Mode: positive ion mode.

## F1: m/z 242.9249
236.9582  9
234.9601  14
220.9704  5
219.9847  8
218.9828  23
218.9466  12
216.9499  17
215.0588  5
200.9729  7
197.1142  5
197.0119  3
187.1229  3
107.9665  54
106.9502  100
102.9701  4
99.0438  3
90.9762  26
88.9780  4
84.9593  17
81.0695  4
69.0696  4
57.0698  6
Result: Likely inorganic or metal-containing ion. Confidence 0.80. Eluted at 388 s.

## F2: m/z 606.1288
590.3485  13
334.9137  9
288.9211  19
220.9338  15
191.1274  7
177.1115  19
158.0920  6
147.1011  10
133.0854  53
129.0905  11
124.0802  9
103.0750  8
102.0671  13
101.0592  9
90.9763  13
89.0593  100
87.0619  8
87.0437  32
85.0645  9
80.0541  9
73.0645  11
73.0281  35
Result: Low-mass fragments fit 158.0920 C6H12N3O2+, 147.1011 C7H15O3+, 129.0905 C7H13O2+, 103.0750 C5H11O2+, 101.0592 C5H9O2+, 89.0593 C4H9O2+, 87.0437 C4H7O2+, 85.0645 C5H9O+, 73.0645 C4H9O+, 73.0281 C3H5O2+. Eluted at 388 s.

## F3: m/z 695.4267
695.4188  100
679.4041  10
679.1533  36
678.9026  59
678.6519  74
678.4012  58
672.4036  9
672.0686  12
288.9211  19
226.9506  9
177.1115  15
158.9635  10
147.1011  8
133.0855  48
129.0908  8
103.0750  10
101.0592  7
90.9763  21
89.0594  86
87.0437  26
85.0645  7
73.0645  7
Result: Losses from the precursor: NH3 to 678.4012. Low-mass fragments fit 147.1011 C7H15O3+, 129.0908 C7H13O2+, 103.0750 C5H11O2+, 101.0592 C5H9O2+, 89.0594 C4H9O2+, 87.0437 C4H7O2+, 85.0645 C5H9O+, 73.0645 C4H9O+. Eluted at 390 s.

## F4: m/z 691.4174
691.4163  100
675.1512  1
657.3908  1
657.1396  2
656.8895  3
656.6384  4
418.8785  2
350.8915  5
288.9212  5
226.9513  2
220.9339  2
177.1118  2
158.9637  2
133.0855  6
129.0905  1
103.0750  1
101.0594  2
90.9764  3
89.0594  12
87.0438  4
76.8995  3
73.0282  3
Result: Low-mass fragments fit 129.0905 C7H13O2+, 103.0750 C5H11O2+, 101.0594 C5H9O2+, 89.0594 C4H9O2+, 87.0438 C4H7O2+, 73.0282 C3H5O2+. Eluted at 391 s.

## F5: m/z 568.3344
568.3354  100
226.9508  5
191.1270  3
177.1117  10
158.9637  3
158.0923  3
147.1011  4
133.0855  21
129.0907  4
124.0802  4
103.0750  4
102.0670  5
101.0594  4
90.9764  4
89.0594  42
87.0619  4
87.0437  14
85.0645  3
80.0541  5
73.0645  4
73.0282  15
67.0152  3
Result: Low-mass fragments fit 158.0923 C6H12N3O2+, 147.1011 C7H15O3+, 129.0907 C7H13O2+, 103.0750 C5H11O2+, 101.0594 C5H9O2+, 89.0594 C4H9O2+, 87.0437 C4H7O2+, 85.0645 C5H9O+, 73.0645 C4H9O+, 73.0282 C3H5O2+. Candidate ion formulas, none certain: C28H52NNaO7P+, score 0.11. Eluted at 391 s.

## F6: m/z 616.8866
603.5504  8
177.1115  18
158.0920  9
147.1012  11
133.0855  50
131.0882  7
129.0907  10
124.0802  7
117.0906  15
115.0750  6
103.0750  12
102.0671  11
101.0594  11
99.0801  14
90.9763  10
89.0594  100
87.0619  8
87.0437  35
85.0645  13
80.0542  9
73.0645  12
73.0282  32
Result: Low-mass fragments fit 158.0920 C6H12N3O2+, 147.1012 C7H15O3+, 129.0907 C7H13O2+, 117.0906 C6H13O2+, 115.0750 C6H11O2+, 103.0750 C5H11O2+, 101.0594 C5H9O2+, 99.0801 C6H11O+, 89.0594 C4H9O2+, 87.0437 C4H7O2+, 85.0645 C5H9O+, 73.0645 C4H9O+, 73.0282 C3H5O2+. Eluted at 392 s.

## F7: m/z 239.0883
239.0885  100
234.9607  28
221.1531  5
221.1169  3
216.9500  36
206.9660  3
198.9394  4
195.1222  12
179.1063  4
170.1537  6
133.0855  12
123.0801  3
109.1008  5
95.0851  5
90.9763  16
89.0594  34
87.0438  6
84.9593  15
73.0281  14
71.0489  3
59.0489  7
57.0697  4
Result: Best ion formula, uncertain: C10H16NaO5+. The call may need more than this one scan. Eluted at 392 s.

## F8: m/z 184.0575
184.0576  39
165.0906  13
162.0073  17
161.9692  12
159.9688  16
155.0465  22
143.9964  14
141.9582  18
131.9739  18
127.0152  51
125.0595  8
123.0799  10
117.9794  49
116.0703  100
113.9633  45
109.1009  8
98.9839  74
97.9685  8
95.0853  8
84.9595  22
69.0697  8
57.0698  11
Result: Best ion formula, uncertain: C6H11NNaO4+. Some main peaks are unassigned, so the spectrum may be mixed. Eluted at 392 s.

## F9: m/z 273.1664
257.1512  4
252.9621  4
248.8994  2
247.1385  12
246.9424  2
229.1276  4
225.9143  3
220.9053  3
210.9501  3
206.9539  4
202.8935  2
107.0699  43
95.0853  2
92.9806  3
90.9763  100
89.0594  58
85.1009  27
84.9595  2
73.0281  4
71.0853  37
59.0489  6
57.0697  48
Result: Low-mass fragments fit 107.0699 C4H11O3+, 89.0594 C4H9O2+, 85.1009 C6H13+, 71.0853 C5H11+, 59.0489 C3H7O+, 57.0697 C4H9+. Eluted at 392 s.

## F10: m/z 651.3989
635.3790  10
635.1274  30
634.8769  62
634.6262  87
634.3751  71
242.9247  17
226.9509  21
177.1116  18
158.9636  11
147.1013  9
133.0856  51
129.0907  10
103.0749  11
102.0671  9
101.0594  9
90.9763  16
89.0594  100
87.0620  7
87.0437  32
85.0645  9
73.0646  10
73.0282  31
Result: Low-mass fragments fit 147.1013 C7H15O3+, 129.0907 C7H13O2+, 103.0749 C5H11O2+, 101.0594 C5H9O2+, 89.0594 C4H9O2+, 87.0437 C4H7O2+, 85.0645 C5H9O+, 73.0646 C4H9O+, 73.0282 C3H5O2+. Eluted at 392 s.

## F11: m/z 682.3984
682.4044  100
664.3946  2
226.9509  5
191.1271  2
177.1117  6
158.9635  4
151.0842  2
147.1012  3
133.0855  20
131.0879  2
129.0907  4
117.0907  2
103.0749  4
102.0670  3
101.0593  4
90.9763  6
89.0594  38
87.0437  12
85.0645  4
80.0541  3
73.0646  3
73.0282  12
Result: Candidate ion formulas, none certain: C32H60NO14+, score 0.53. Assuming C32H60NO14+: fragment formulas: 191.1271 C9H19O4+, 177.1117 C8H17O4+, 147.1012 C7H15O3+, 129.0907 C7H13O2+, 117.0907 C6H13O2+, 103.0749 C5H11O2+, 101.0593 C5H9O2+, 89.0594 C4H9O2+, 87.0437 C4H7O2+, 85.0645 C5H9O+, 73.0646 C4H9O+, 73.0282 C3H5O2+. Eluted at 393 s.

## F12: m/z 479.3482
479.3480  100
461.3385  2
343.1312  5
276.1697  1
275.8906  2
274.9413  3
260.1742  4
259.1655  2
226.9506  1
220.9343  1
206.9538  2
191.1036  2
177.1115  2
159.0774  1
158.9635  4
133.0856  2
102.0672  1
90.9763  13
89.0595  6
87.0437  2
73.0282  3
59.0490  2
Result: Losses from the precursor: H2O to 461.3385. Low-mass fragments fit 89.0595 C4H9O2+, 87.0437 C4H7O2+, 73.0282 C3H5O2+, 59.0490 C3H7O+. Eluted at 394 s.

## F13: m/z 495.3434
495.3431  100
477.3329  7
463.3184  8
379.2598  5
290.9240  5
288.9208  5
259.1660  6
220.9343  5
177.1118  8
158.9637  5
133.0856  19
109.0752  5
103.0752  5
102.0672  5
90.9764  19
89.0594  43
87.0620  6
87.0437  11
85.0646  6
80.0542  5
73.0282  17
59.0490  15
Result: Losses from the precursor: H2O to 477.3329, CH4O to 463.3184. Low-mass fragments fit 103.0752 C5H11O2+, 89.0594 C4H9O2+, 87.0437 C4H7O2+, 85.0646 C5H9O+, 73.0282 C3H5O2+, 59.0490 C3H7O+. Eluted at 395 s.

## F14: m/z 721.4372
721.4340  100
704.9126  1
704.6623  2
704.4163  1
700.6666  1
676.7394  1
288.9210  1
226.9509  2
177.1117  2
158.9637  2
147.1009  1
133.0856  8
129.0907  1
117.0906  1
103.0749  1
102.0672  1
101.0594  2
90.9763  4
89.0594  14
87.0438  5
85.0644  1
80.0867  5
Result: Low-mass fragments fit 147.1009 C7H15O3+, 129.0907 C7H13O2+, 117.0906 C6H13O2+, 103.0749 C5H11O2+, 101.0594 C5H9O2+, 89.0594 C4H9O2+, 87.0438 C4H7O2+, 85.0644 C5H9O+. Eluted at 395 s.

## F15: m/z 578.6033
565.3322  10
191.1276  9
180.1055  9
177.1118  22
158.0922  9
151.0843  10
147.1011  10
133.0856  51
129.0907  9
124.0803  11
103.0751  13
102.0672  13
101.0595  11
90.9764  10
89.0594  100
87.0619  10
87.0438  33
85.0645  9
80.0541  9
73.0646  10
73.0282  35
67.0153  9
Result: Low-mass fragments fit 158.0922 C6H12N3O2+, 147.1011 C7H15O3+, 129.0907 C7H13O2+, 103.0751 C5H11O2+, 101.0595 C5H9O2+, 89.0594 C4H9O2+, 87.0438 C4H7O2+, 85.0645 C5H9O+, 73.0646 C4H9O+, 73.0282 C3H5O2+. Eluted at 395 s.

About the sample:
Organism or sample type: Archangium primigenium
Instrument: Orbitrap Fusion
This injection: method: Orbitrap Fusion
Data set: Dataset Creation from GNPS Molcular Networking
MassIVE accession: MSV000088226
